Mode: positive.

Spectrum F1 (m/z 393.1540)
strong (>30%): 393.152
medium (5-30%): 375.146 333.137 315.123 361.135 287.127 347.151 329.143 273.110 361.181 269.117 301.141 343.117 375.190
The ion is C20H25O8+. This scan alone may not settle the call. Elutes at 321 s.

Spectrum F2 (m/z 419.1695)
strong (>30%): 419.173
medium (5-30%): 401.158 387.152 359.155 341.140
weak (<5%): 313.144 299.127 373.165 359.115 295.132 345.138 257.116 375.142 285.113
Neutral losses: H2O to 401.158, C6H10O5 to 257.116. Elutes at 321 s.

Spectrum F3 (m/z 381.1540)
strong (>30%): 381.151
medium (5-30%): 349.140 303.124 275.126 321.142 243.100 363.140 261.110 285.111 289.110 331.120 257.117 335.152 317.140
Likely formula C19H24O8 ([M+H]+, ion C19H25O8+). Elutes at 326 s.

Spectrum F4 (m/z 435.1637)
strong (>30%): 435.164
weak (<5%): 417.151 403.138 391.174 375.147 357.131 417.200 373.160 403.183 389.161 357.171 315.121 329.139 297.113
Ion formula probably C22H27O9+. Elutes at 328 s.

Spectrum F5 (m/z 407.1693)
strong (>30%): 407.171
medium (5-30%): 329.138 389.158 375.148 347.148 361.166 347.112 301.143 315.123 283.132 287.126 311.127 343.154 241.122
Neutral losses: H2O to 389.158, C2H4O2 to 347.148. Elutes at 332 s.

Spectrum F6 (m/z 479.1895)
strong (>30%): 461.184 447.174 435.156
The ion is C24H31O10+. This scan alone may not settle the call. Elutes at 336 s.

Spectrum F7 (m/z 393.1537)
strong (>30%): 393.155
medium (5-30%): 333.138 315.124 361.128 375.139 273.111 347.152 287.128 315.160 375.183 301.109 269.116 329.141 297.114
The ion is C20H25O8+. This scan alone may not settle the call. Elutes at 337 s.

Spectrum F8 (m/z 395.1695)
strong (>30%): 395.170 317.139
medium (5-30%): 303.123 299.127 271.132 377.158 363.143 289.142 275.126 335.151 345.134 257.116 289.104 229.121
Likely formula C20H26O8 ([M+H]+, ion C20H27O8+). Elutes at 337 s.
Fragment ions: 395.170: C20H27O8+ precursor; 377.158: C20H25O7+ loss of H2O; 363.143: C19H23O7+ loss of CH4O; 303.123: C17H19O5+ loss of C3H8O3; 299.127: C18H19O4+ loss of C2H8O4; 289.142: C17H21O4+; 275.126: C16H19O4+; 271.132: C17H19O3+; 257.116: C16H17O3+; 229.121: C15H17O2+

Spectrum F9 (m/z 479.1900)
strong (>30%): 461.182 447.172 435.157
The ion is C24H31O10+. This scan alone may not settle the call. Elutes at 339 s.

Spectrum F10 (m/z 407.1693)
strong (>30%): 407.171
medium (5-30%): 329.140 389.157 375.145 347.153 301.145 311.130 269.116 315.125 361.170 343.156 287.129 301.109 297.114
Unassigned. Elutes at 345 s.

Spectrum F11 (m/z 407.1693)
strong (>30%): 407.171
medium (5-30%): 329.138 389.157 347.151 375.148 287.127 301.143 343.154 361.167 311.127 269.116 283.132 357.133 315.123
Neutral losses: H2O to 389.157. Elutes at 346 s.

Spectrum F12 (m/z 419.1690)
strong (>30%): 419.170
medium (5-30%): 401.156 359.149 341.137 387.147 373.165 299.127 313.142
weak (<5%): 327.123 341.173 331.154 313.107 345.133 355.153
Ion formula probably C22H27O8+. Elutes at 348 s.
Fragment ions: 419.170: C22H27O8+ precursor; 373.165: C21H25O6+ loss of CH2O2; 355.153: C21H23O5+ loss of CH2O2 + H2O; 345.133: C19H21O6+ loss of C3H6O2; 341.173: C21H25O4+ loss of CH2O4; 341.137: C20H21O5+ loss of C2H6O3; 331.154: C19H23O5+ loss of C3H4O3; 327.123: C19H19O5+ loss of C3H8O3; 313.142: C19H21O4+; 313.107: C18H17O5+; 299.127: C18H19O4+

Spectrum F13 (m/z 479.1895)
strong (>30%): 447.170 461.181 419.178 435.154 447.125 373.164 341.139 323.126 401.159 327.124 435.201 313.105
Ion formula probably C24H31O10+. This scan alone may not settle the call. Elutes at 350 s.

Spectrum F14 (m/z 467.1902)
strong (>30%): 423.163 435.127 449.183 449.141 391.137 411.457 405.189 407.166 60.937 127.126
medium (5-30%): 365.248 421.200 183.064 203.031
Ion formula probably C23H31O10+. This scan alone may not settle the call. Elutes at 350 s.

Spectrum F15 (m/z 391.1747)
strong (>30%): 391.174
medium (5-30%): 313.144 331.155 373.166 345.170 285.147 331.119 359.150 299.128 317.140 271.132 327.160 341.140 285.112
Likely formula C21H26O7 ([M+H]+, ion C21H27O7+). Elutes at 351 s.

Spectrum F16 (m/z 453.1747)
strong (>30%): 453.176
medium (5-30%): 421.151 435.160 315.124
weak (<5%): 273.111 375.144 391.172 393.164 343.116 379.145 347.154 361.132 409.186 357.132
Ion formula probably C22H29O10+. Elutes at 357 s.
Fragment ions: 453.176: C22H29O10+ precursor; 391.172: C21H27O7+ loss of CH2O3; 375.144: C20H23O7+ loss of C2H6O3; 357.132: C20H21O6+ loss of C2H8O4; 343.116: C19H19O6+; 273.111: C16H17O4+

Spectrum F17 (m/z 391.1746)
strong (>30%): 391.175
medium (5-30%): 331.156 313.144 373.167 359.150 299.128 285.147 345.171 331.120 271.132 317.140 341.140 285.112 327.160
The ion is C21H27O7+. This scan alone may not settle the call. Elutes at 357 s.

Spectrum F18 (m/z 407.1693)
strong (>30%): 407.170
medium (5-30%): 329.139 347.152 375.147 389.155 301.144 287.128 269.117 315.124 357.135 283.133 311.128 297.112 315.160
Likely formula C21H26O8 ([M+H]+, ion C21H27O8+). Elutes at 359 s.

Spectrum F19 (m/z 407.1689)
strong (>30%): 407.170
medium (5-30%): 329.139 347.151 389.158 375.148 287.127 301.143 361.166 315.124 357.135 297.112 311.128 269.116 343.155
Likely formula C21H26O8 ([M+H]+, ion C21H27O8+). Elutes at 360 s.
Fragment ions: 407.170: C21H27O8+ precursor; 389.158: C21H25O7+ loss of H2O; 311.128: C19H19O4+ loss of C2H8O4; 301.143: C18H21O4+; 297.112: C18H17O4+; 287.127: C17H19O4+; 269.116: C17H17O3+

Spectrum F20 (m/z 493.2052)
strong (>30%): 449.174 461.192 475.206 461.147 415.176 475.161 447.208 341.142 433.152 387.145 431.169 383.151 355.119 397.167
Ion formula probably C25H33O10+. This scan alone may not settle the call. Elutes at 366 s.

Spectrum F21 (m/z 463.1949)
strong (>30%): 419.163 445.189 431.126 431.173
The ion is C24H31O9+. This scan alone may not settle the call. Elutes at 367 s.

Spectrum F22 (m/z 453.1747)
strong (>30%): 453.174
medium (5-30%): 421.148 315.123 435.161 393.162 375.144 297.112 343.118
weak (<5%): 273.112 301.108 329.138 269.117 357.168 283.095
Likely formula C22H28O10 ([M+H]+, ion C22H29O10+). Elutes at 368 s.
Fragment ions: 453.174: C22H29O10+ precursor; 421.148: C21H25O9+ loss of CH4O; 375.144: C20H23O7+ loss of C2H6O3; 357.168: C21H25O5+ loss of CH4O5; 343.118: C19H19O6+; 329.138: C19H21O5+; 273.112: C16H17O4+; 269.117: C17H17O3+

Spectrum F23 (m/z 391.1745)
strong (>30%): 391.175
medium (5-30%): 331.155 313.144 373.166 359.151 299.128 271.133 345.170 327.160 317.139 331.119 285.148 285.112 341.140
Likely formula C21H26O7 ([M+H]+, ion C21H27O7+). Elutes at 369 s.

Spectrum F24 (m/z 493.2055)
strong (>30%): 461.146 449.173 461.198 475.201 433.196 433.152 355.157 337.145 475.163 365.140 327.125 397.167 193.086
Ion formula probably C25H33O10+. This scan alone may not settle the call. Elutes at 371 s.

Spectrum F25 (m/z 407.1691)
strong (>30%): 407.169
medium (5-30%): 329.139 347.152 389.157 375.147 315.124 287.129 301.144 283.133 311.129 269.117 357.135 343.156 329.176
Likely formula C21H26O8 ([M+H]+, ion C21H27O8+). Elutes at 372 s.

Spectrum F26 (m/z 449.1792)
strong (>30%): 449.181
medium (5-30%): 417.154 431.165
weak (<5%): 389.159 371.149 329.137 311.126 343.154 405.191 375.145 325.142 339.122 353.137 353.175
Ion formula probably C23H29O9+. Elutes at 374 s.
Fragment ions: 449.181: C23H29O9+ precursor; 417.154: C22H25O8+ loss of CH4O; 405.191: C22H29O7+ loss of CO2; 389.159: C21H25O7+ loss of C2H4O2; 371.149: C21H23O6+ loss of C2H6O3; 353.137: C21H21O5+ loss of C2H8O4; 343.154: C20H23O5+; 339.122: C20H19O5+; 329.137: C19H21O5+; 325.142: C20H21O4+; 311.126: C19H19O4+

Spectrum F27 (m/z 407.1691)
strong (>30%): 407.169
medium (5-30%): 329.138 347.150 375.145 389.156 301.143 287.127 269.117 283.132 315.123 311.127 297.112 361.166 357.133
Likely formula C21H26O8 ([M+H]+, ion C21H27O8+). Elutes at 376 s.
Fragment ions: 407.169: C21H27O8+ precursor; 357.133: C20H21O6+ loss of CH6O2; 329.138: C19H21O5+ loss of C2H6O3; 315.123: C18H19O5+ loss of C3H8O3; 311.127: C19H19O4+ loss of C2H8O4; 301.143: C18H21O4+; 297.112: C18H17O4+; 287.127: C17H19O4+; 283.132: C18H19O3+; 269.117: C17H17O3+

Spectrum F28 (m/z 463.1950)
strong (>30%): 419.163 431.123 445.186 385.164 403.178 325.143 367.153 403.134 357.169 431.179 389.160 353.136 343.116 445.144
The ion is C24H31O9+. Elutes at 376 s.
Fragment ions: 445.186: C24H29O8+ loss of H2O; 389.160: C21H25O7+ loss of C3H6O2; 385.164: C22H25O6+ loss of C2H6O3; 367.153: C22H23O5+ loss of C2H8O4; 357.169: C21H25O5+; 353.136: C21H21O5+; 343.116: C19H19O6+; 325.143: C20H21O4+
Chance of each structure for C24H30O9 [M+H]+: COC(=O)C1CC(OC(C)=O)C(=O)C2C1(C)CCC1C(=O)OC(C(O)c3ccco3)CC12C: 29%; COC(=O)C1CC(OC(C)=O)C(=O)C2C1(C)CCC1C(=O)OC(c3ccoc3CO)CC12C: 19%; something else: 52%

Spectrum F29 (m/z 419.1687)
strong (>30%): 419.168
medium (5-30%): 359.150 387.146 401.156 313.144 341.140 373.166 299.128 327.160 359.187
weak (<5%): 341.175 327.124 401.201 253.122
Ion formula probably C22H27O8+. Elutes at 378 s.

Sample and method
Source given for the study: environmental samples
Acquired on: Q Exactive
Study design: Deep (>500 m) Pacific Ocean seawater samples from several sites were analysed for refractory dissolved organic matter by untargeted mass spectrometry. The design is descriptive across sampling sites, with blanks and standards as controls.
This injection: material: deep seawater dissolved organic matter; setting: Eastern Tropical North Pacific, deep water (>500 m)
Data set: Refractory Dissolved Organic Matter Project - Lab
